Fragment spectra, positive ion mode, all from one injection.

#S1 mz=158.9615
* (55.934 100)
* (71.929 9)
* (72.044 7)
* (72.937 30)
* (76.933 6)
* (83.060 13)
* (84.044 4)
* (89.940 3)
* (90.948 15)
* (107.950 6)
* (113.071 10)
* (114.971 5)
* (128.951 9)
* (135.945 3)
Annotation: Reads as inorganic or metal-containing ion. Observed at 1.4 min.

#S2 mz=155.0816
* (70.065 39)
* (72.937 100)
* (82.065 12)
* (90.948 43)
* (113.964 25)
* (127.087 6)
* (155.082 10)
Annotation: Best ion formula, uncertain: C7H11N2O2+. Much of the strong signal is not assigned to this ion. Observed at 0.6 min.

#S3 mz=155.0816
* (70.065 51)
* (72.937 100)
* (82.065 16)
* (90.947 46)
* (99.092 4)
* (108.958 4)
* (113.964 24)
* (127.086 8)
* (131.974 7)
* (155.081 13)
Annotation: Best ion formula, uncertain: C7H11N2O2+. Much of the strong signal is not assigned to this ion. Observed at 0.7 min.

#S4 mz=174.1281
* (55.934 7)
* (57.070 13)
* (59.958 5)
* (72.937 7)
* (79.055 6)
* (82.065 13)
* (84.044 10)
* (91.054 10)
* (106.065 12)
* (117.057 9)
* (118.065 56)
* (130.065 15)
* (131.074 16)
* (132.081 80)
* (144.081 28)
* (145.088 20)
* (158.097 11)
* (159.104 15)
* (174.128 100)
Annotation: Likely formula C12H15N ([M+H]+, ion C12H16N+). Observed at 0.6 min.
Chance of each structure for C12H15N [M+H]+: 2,2,4-Trimethyl-1,2-dihydroquinoline, CC1=CC(C)(C)Nc2ccccc21: 0.44; 2,2,3-trimethyl-1H-quinoline, CC1=Cc2ccccc2NC1(C)C: 0.06; not listed: 0.50
Peak formulas, by exact mass: 57.070: C4H9+; 79.055: C6H7+; 82.065: C5H8N+; 91.054: C7H7+; 106.065: C7H8N+; 117.057: C8H7N+•; 118.065: C8H8N+; 130.065: C9H8N+; 132.081: C9H10N+; 144.081: C10H10N+; 145.088: C10H11N+•; 158.097: C11H12N+; 159.104: C11H13N+•; 174.128: C12H16N+ precursor

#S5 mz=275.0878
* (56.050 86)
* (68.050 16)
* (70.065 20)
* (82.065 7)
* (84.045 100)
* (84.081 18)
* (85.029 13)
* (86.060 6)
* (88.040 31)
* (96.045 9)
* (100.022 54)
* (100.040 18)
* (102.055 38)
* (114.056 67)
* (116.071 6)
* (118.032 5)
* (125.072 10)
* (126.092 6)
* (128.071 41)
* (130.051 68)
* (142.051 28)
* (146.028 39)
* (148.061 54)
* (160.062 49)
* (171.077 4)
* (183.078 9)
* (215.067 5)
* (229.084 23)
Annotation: Likely formula C10H14N2O7 ([M+H]+, ion C10H15N2O7+). Likely class: Carboxylic acids and derivatives. Observed at 0.9 min.
Peak formulas, by exact mass: 56.050: C3H6N+; 68.050: C4H6N+; 70.065: C4H8N+; 82.065: C5H8N+; 84.045: C4H6NO+; 84.081: C5H10N+; 85.029: C4H5O2+; 86.060: C4H8NO+; 88.040: C3H6NO2+; 96.045: C5H6NO+; 100.040: C4H6NO2+; 102.055: C4H8NO2+; 114.056: C5H8NO2+; 116.071: C5H10NO2+; 125.072: C6H9N2O+; 126.092: C7H12NO+; 128.071: C6H10NO2+; 130.051: C5H8NO3+; 142.051: C6H8NO3+; 171.077: C7H11N2O3+; 215.067: C8H11N2O5+

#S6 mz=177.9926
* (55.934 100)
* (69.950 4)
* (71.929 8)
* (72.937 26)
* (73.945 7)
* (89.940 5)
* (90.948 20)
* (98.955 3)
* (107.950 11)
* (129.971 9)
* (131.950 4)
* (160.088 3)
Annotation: Reads as inorganic or metal-containing ion. Observed at 1.3 min.

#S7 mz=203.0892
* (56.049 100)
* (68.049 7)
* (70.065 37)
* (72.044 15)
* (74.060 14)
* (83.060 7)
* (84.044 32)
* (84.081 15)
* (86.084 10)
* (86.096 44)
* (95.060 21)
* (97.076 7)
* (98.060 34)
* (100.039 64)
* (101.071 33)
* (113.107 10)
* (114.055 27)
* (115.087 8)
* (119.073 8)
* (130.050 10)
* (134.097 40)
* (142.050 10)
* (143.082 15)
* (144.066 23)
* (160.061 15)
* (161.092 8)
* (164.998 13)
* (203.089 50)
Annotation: By mass alone: 161.092 C6H13N2O3+, 160.061 C6H10NO4+, 144.066 C6H10NO3+, 143.082 C6H11N2O2+, 142.050 C6H8NO3+, 130.050 C5H8NO3+, 101.071 C4H9N2O+, 98.060 C5H8NO+, 97.076 C5H9N2+, 95.060 C5H7N2+, 84.081 C5H10N+, 84.044 C4H6NO+, 83.060 C4H7N2+, 74.060 C3H8NO+, 72.044 C3H6NO+, 70.065 C4H8N+, 68.049 C4H6N+, 56.049 C3H6N+. No confident formula. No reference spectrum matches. Observed at 0.9 min.

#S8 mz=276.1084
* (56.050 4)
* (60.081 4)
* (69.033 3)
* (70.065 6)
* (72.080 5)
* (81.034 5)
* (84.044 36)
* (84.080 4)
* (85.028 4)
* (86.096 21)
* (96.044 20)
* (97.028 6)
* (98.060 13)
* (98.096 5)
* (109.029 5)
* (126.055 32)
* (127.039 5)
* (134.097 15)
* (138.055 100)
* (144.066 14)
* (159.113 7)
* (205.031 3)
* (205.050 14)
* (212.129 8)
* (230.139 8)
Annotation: Tentatively N-Acetylmuramic Acid, CC(=O)NC1C(O)OC(CO)C(O)C1OC(C)C(=O)O or a related isomer (C11H19NO8, [M+H-H2O]+). Observed at 1.2 min.
Chance of each structure for C11H19NO8 [M+H-H2O]+: N-Acetylmuramic Acid, CC(=O)NC1C(O)OC(CO)C(O)C1OC(C)C(=O)O: 0.25; not listed: 0.75
Peak formulas, by exact mass: 56.050: C3H6N+; 70.065: C4H8N+; 72.080: C4H10N+; 81.034: C5H5O+; 84.044: C4H6NO+; 84.080: C5H10N+; 86.096: C5H12N+; 96.044: C5H6NO+; 97.028: C5H5O2+; 98.060: C5H8NO+; 98.096: C6H12N+; 109.029: C6H5O2+; 126.055: C6H8NO2+; 127.039: C6H7O3+; 134.097: C9H12N+; 138.055: C7H8NO2+; 144.066: C6H10NO3+; 205.050: C11H9O4+

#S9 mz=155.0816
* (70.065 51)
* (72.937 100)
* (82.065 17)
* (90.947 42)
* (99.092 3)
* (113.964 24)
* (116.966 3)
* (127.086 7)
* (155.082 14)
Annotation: Best ion formula, uncertain: C7H11N2O2+. Much of the strong signal is not assigned to this ion. Observed at 1.1 min.

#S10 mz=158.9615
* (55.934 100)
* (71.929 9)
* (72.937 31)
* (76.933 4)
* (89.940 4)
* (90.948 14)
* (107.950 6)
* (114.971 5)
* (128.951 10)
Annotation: Reads as inorganic or metal-containing ion. Observed at 0.5 min.

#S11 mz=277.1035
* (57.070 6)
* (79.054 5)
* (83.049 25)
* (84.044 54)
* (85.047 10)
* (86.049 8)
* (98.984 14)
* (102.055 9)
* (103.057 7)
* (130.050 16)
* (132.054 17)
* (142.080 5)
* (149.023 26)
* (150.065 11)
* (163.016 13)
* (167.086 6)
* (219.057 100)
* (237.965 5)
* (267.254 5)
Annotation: Ion formula C10H17N2O7+; adduct and structure open. A better scan would help confirm this. Observed at 1.1 min.

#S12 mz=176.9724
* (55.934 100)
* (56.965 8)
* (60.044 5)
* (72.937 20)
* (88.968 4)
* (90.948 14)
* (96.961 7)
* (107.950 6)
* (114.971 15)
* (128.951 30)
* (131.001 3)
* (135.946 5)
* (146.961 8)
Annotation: Reads as inorganic or metal-containing ion. Observed at 0.6 min.

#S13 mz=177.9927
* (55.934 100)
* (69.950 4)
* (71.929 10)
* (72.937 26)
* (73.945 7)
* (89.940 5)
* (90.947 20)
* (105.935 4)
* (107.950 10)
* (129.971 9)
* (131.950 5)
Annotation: Reads as inorganic or metal-containing ion. Observed at 1.0 min.

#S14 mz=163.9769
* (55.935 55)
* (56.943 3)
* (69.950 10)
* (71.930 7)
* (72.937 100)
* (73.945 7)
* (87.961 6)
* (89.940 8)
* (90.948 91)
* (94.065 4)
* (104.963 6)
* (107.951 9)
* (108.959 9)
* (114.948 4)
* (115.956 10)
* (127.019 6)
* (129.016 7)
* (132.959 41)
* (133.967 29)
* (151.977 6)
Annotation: Reads as inorganic or metal-containing ion. Observed at 1.1 min.

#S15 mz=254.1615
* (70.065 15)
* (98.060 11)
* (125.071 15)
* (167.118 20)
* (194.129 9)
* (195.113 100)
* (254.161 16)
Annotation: Tentatively Verpacamide A, NC(N)=NCCCC1NC(=O)C2CCCN2C1=O or a related isomer (C11H19N5O2, [M+H]+). Likely class: Carboxylic acids and derivatives. Observed at 1.3 min.
Chance of each structure for C11H19N5O2 [M+H]+: Verpacamide A, NC(N)=NCCCC1NC(=O)C2CCCN2C1=O: 0.60; not listed: 0.40
Peak formulas, by exact mass: 70.065: C4H8N+; 98.060: C5H8NO+; 125.071: C6H9N2O+; 167.118: C9H15N2O+; 194.129: C10H16N3O+; 195.113: C10H15N2O2+; 254.161: C11H20N5O2+ precursor

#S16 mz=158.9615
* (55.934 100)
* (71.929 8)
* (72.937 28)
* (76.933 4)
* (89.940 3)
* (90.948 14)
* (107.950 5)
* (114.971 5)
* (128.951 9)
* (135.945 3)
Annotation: Reads as inorganic or metal-containing ion. Observed at 0.6 min.

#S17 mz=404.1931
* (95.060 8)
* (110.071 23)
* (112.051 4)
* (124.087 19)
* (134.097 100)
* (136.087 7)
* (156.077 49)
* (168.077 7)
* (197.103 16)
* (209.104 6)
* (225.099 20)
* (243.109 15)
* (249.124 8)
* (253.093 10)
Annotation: Tentatively CNC(Cc1ccccc1)C(=O)NC(CNC(Cc1c[nH]cn1)C(=O)O)C(=O)O or a related isomer (C19H25N5O5, [M+H]+). Likely class: Carboxylic acids and derivatives. Observed at 1.1 min.
Chance of each structure for C19H25N5O5 [M+H]+: CNC(Cc1ccccc1)C(=O)NC(CNC(Cc1c[nH]cn1)C(=O)O)C(=O)O: 0.68; not listed: 0.32
Peak formulas, by exact mass: 95.060: C5H7N2+; 110.071: C5H8N3+; 124.087: C6H10N3+; 134.097: C9H12N+; 136.087: C7H10N3+; 156.077: C6H10N3O2+; 168.077: C7H10N3O2+; 197.103: C8H13N4O2+; 209.104: C9H13N4O2+; 225.099: C9H13N4O3+; 243.109: C9H15N4O4+; 249.124: C13H17N2O3+; 253.093: C10H13N4O4+

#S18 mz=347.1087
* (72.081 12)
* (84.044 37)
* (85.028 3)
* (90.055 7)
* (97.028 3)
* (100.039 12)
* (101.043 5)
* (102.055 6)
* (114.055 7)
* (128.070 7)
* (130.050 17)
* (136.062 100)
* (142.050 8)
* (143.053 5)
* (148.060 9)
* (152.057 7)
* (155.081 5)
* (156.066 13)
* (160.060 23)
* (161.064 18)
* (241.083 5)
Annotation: Best ion formula, uncertain: C13H19N2O9+. This ion alone may not settle the call. Observed at 1.1 min.

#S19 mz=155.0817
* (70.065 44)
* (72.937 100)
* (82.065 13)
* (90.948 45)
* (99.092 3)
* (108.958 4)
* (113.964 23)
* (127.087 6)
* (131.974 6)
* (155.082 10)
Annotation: Best ion formula, uncertain: C7H11N2O2+. Much of the strong signal is not assigned to this ion. Observed at 0.7 min.

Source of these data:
Source: Amycolatopsis japonicum
Acquired on: Orbitrap ID-X
Preparation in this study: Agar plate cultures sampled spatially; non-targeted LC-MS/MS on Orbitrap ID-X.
Run details: setting: agar plate
Data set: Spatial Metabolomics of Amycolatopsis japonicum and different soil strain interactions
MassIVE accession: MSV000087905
